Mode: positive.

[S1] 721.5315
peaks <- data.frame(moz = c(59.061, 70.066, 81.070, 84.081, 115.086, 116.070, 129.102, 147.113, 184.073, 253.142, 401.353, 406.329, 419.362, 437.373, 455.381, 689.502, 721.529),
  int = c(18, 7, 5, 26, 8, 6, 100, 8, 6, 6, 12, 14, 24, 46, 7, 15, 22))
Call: Candidate ion formulas, none certain: C41H73N2O8+, score 0.51. If C41H73N2O8+: assigned ions: 437.373 C26H49N2O3+, 419.362 C26H47N2O2+, 406.329 C25H44NO3+, 401.353 C26H45N2O+, 253.142 C14H21O4+, 147.113 C6H15N2O2+, 129.102 C6H13N2O+, 116.070 C5H10NO2+, 115.086 C5H11N2O+, 84.081 C5H10N+, 81.070 C6H9+, 70.066 C4H8N+, 59.061 C2H7N2+. Eluted at 23.1 min.

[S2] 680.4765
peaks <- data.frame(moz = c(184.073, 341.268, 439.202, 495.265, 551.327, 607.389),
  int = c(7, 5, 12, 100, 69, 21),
  annotation = c("C5H15NO4P+", NA, "C26H32O4P+", "C30H40O4P+ loss of C12H27N", "C34H48O4P+ loss of C8H19N", "C38H56O4P+ loss of C4H11N"))
Call: Tentatively Tris(2,4-di-tert-butylphenyl)phosphate, CC(C)(C)c1ccc(OP(=O)(Oc2ccc(C(C)(C)C)cc2C(C)(C)C)Oc2ccc(C(C)(C)C)cc2C(C)(C)C)c(C(C)(C)C)c1 (C42H63O4P, [M+NH4]+). Class: Organic phosphoric acids and derivatives. Eluted at 23.1 min.
Ranked candidates for C42H63O4P [M+NH4]+: Tris(2,4-di-tert-butylphenyl)phosphate, CC(C)(C)c1ccc(OP(=O)(Oc2ccc(C(C)(C)C)cc2C(C)(C)C)Oc2ccc(C(C)(C)C)cc2C(C)(C)C)c(C(C)(C)C)c1 0.63; something else 0.37

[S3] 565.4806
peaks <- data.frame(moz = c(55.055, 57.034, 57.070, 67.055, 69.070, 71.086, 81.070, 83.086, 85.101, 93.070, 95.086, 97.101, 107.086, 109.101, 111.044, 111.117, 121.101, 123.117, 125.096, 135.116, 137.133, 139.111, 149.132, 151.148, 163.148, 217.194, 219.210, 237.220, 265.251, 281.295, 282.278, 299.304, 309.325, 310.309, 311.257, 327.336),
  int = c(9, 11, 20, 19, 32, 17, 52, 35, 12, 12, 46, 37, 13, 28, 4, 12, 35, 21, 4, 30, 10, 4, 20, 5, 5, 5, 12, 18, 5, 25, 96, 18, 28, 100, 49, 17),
  annotation = c("C4H7+", "C3H5O+", "C4H9+", "C5H7+", "C5H9+", "C5H11+", "C6H9+", "C6H11+", "C6H13+", "C7H9+", "C7H11+", "C7H13+", "C8H11+", "C8H13+", "C6H7O2+", "C8H15+", "C9H13+", NA, "C8H13O+", "C10H15+", "C10H17+", "C9H15O+", "C11H17+", "C11H19+", "C12H19+", "C16H25+", "C16H27+", "C16H29O+", NA, NA, NA, NA, NA, NA, "C19H35O3+", NA))
Call: Ion formula C35H65O5+; adduct and structure open. Class: Glycerolipids. Eluted at 23.1 min.

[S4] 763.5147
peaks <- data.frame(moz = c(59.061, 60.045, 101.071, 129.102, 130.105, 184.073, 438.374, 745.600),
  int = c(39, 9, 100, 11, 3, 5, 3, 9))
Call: Low-mass fragments fit 129.102 C6H13N2O+, 101.071 C4H9N2O+, 60.045 C2H6NO+, 59.061 C2H7N2+. Eluted at 23.1 min.

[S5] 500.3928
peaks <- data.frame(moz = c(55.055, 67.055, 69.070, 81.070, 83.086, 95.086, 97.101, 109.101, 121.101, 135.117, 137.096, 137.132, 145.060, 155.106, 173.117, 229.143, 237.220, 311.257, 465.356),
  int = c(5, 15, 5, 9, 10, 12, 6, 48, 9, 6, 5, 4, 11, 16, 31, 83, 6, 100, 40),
  annotation = c("C4H7+", "C5H7+", "C5H9+", "C6H9+", "C6H11+", "C7H11+", "C7H13+", "C8H13+", "C9H13+", "C10H15+", "C9H13O+", NA, NA, "C9H15O2+", "C9H17O3+", "C12H21O4+", "C16H29O+", "C19H35O3+ loss of C9H19NO3", "C28H49O5+ loss of H2O + NH3"))
Call: Ion C28H54NO6+, likely [M+NH4]+ of C28H50O6; structure open. Eluted at 23.2 min.

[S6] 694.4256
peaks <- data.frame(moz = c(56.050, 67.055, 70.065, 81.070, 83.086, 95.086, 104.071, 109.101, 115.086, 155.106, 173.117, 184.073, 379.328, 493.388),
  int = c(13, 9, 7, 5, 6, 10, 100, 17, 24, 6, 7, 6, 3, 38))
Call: Low-mass fragments fit 173.117 C9H17O3+, 155.106 C9H15O2+, 115.086 C5H11N2O+, 109.101 C8H13+, 104.071 C4H10NO2+, 95.086 C7H11+, 83.086 C6H11+, 81.070 C6H9+, 70.065 C4H8N+, 67.055 C5H7+. Eluted at 23.2 min.

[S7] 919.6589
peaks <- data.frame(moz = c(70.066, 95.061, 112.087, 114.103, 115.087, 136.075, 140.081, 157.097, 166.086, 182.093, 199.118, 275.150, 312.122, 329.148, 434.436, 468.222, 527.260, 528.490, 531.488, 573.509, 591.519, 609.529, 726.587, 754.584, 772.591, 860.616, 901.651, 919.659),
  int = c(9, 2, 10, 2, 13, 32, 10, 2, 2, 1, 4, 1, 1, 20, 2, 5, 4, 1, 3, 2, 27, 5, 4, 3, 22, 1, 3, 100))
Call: Low-mass fragments fit 157.097 C7H13N2O2+, 140.081 C6H10N3O+, 136.075 C8H10NO+, 115.087 C5H11N2O+, 112.087 C5H10N3+, 95.061 C5H7N2+, 70.066 C4H8N+. Eluted at 23.2 min.

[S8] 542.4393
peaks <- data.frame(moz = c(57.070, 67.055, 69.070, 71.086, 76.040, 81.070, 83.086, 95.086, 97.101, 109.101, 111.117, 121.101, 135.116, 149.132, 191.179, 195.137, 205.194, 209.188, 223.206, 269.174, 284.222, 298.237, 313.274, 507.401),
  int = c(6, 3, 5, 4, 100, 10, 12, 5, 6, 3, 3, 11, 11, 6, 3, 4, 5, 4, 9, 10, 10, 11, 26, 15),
  annotation = c("C4H9+", NA, "C5H9+", NA, "C2H6NO2+", "C6H9+", "C6H11+", "C7H11+", "C7H13+", NA, NA, "C9H13+", "C10H15+", "C11H17+", NA, "C12H19O2+", "C15H25+", NA, "C15H27O+", "C15H25O4+", "C16H30NO3+", "C17H32NO3+", "C19H37O3+", NA))
Call: Ion C31H60NO6+, likely [M+H]+ of C31H59NO6; structure open. Class: Carboxylic acids and derivatives. Eluted at 23.2 min.

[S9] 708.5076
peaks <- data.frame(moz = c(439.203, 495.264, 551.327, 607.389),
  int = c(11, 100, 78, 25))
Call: Candidate ion formulas, none certain: C44H71NO4P+, score 0.09. Eluted at 23.2 min.

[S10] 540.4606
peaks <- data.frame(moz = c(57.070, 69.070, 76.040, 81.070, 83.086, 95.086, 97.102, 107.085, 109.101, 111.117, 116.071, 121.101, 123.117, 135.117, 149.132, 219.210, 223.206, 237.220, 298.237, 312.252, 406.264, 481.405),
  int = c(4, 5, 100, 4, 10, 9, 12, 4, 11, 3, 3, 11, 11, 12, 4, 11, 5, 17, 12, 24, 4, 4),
  annotation = c("C4H9+", "C5H9+", "C2H6NO2+", "C6H9+", "C6H11+", "C7H11+", "C7H13+", NA, "C8H13+", NA, NA, "C9H13+", NA, "C10H15+", "C11H17+", "C16H27+", "C15H27O+", "C16H29O+", "C17H32NO3+", "C18H34NO3+", NA, NA))
Call: Tentatively CC(C)CCCCCCCCCCCC(=O)OC(CCCCCCCCCC(C)C)CC(=O)NCC(=O)O or a related isomer (C32H61NO5, [M+H]+). Class: Carboxylic acids and derivatives. Eluted at 23.2 min.
Ranked candidates for C32H61NO5 [M+H]+: CC(C)CCCCCCCCCCCC(=O)OC(CCCCCCCCCC(C)C)CC(=O)NCC(=O)O 0.13; 2-(8-pentadecanoyloxypentadecanoylamino)acetic acid, CCCCCCCCCCCCCCC(=O)OC(CCCCCCC)CCCCCCC(=O)NCC(=O)O 0.08; 2-(8-tetradecanoyloxyhexadecanoylamino)acetic acid, CCCCCCCCCCCCCC(=O)OC(CCCCCCCC)CCCCCCC(=O)NCC(=O)O 0.05; CC(C)CCCCCCCCCCC(=O)OC(CCCCCCCCCCC(C)C)CC(=O)NCC(=O)O 0.04; something else 0.70

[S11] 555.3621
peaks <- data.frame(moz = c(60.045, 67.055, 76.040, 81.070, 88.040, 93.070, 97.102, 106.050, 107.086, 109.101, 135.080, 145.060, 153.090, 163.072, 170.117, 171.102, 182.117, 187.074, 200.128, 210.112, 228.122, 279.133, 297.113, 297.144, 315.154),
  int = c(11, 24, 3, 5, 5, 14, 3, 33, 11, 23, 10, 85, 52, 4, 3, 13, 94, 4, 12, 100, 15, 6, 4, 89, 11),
  annotation = c("C2H6NO+", "C5H7+", NA, "C6H9+", "C3H6NO2+", "C7H9+", NA, "C3H8NO3+", "C8H11+", "C8H13+", "C9H11O+", "C5H9N2O3+", "C9H13O2+", NA, NA, "C9H15O3+", "C10H16NO2+", NA, "C10H18NO3+", "C11H16NO3+", "C11H18NO4+", "C14H19N2O4+", "C18H17O4+", "C14H21N2O5+", "C14H23N2O6+"))
Call: Ion C29H51N2O8+, likely [M+H]+ of C29H50N2O8; structure open. Eluted at 23.2 min.

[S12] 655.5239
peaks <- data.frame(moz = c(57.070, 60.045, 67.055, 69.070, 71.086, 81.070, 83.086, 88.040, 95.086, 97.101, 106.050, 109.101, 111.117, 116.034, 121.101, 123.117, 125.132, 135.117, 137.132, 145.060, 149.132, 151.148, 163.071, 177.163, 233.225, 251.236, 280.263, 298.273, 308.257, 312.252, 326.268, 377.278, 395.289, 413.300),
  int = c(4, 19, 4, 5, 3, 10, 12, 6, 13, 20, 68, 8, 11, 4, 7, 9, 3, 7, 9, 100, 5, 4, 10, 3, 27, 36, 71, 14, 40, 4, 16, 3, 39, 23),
  annotation = c(NA, "C2H6NO+", NA, "C5H9+", NA, "C6H9+", "C6H11+", "C3H6NO2+", "C7H11+", "C7H13+", "C3H8NO3+", "C8H13+", "C8H15+", NA, "C9H13+", NA, NA, "C10H15+", "C10H17+", "C5H9N2O3+", "C11H17+", "C11H19+", "C5H11N2O4+", NA, "C17H29+", "C17H31O+", "C18H34NO+", "C18H36NO2+", "C19H34NO2+", "C18H34NO3+", "C19H36NO3+", NA, "C22H39N2O4+", "C22H41N2O5+"))
Call: Ion C37H71N2O7+, likely [M+H]+ of C37H70N2O7; structure open. Eluted at 23.2 min.
Ranked candidates for C37H70N2O7 [M+H]+: CC(C)CCCCCCCCCCCC(=O)OC(CCCCCCCCCCCC(C)C)CC(=O)NCC(=O)NC(CO)C(=O)O 0.30; NAGlySer 15:0/17:0, CCCCCCCCCCCCCCC(=O)OC(CCCCCCCC)CCCCCCCC(=O)NCC(=O)NC(CO)C(=O)O 0.03; something else 0.67

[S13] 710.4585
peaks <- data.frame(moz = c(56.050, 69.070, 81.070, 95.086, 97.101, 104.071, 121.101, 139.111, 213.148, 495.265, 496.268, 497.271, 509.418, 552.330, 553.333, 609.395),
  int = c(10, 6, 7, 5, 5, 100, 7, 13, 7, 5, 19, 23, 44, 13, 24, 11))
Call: Low-mass fragments fit 139.111 C9H15O+, 121.101 C9H13+, 104.071 C4H10NO2+, 95.086 C7H11+, 81.070 C6H9+, 69.070 C5H9+. Eluted at 23.2 min.

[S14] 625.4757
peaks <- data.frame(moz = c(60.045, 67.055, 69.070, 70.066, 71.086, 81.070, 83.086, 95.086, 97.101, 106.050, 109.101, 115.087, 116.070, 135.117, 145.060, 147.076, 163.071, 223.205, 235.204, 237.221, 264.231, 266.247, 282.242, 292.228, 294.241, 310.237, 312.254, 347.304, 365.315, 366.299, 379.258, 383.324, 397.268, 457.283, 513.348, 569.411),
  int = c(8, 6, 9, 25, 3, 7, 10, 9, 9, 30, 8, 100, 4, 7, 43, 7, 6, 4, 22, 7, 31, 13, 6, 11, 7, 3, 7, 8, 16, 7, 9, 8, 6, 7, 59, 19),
  annotation = c("C2H6NO+", "C5H7+", "C5H9+", "C4H8N+", NA, "C6H9+", "C6H11+", "C7H11+", "C7H13+", "C3H8NO3+", "C8H13+", "C5H11N2O+", NA, "C10H15+", "C5H9N2O3+", "C5H11N2O3+", "C5H11N2O4+", NA, NA, "C16H29O+", "C17H30NO+", "C17H32NO+", "C17H32NO2+", "C18H30NO2+", NA, NA, "C18H34NO3+", "C22H39N2O+", "C22H41N2O2+", "C22H40NO3+", "C21H35N2O4+", NA, "C21H37N2O5+", NA, NA, NA))
Call: Ion C35H65N2O7+, likely [M+H]+ of C35H64N2O7; structure open. Class: Carboxylic acids and derivatives. Eluted at 23.2 min.
Ranked candidates for C35H64N2O7 [M+H]+: CCCCCCC=CC(CCCCCCC(=O)NCC(=O)NC(CO)C(=O)O)OC(=O)CCCCCCCCCCCCC 0.19; CCCCCC=CC(CCCCCCC(=O)NCC(=O)NC(CO)C(=O)O)OC(=O)CCCCCCCCCCCCCC 0.05; something else 0.76

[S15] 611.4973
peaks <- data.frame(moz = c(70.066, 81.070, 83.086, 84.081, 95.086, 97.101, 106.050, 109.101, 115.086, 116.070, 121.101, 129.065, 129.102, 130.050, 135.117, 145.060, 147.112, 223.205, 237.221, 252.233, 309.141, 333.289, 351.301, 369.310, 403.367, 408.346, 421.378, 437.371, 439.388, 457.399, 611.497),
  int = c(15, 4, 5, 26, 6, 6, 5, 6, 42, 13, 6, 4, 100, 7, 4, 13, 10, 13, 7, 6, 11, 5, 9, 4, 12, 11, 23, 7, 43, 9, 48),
  annotation = c("C4H8N+", "C6H9+", "C6H11+", "C5H10N+", "C7H11+", "C7H13+", "C3H8NO3+", "C8H13+", "C5H11N2O+", "C5H10NO2+", "C9H13+", NA, "C6H13N2O+", "C5H8NO3+", NA, "C5H9N2O3+", "C6H15N2O2+", "C15H27O+", "C16H29O+", "C16H30NO+", NA, "C21H37N2O+", "C21H39N2O2+", "C21H41N2O3+", "C26H47N2O+", "C25H46NO3+", "C26H49N2O2+ loss of C9H18O4", NA, "C26H51N2O3+ loss of C9H16O3", "C26H53N2O4+ loss of C9H14O2", "C35H67N2O6+ (precursor)"))
Call: Tentative composition C35H67N2O6+. Eluted at 23.2 min.

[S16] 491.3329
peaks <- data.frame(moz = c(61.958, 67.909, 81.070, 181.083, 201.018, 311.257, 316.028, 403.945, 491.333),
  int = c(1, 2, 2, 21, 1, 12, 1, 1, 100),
  annotation = c(NA, NA, "C6H9+", "C8H14NaO3+", NA, "C19H35O3+ loss of C8H13NaO3", NA, NA, "C27H48NaO6+ (precursor)"))
Call: Tentative composition C27H48NaO6+. Eluted at 23.2 min.

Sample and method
Organism or sample type: Roseibacterium elongatum
MS platform: Q Exactive Plus
Preparation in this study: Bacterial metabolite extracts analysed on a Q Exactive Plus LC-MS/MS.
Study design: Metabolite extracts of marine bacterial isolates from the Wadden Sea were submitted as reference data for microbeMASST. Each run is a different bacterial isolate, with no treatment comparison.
Setting: Wadden Sea isolate
Material: bacterial metabolite extract
Project: microbeMASST submission MPI Bremen
